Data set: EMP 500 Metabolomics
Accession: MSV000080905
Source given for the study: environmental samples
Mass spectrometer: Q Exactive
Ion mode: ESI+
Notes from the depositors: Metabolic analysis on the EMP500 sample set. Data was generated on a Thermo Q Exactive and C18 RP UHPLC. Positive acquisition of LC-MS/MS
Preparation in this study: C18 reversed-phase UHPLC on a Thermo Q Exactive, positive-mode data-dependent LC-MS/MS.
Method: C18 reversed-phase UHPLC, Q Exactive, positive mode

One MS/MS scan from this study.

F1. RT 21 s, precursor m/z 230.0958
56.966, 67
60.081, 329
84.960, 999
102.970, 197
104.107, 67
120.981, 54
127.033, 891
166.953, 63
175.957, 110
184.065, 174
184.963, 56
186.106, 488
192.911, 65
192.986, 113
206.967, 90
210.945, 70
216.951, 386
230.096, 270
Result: Ion formula C9H16N3O2S+; adduct and structure open. Much of the strong signal is not assigned to this ion.
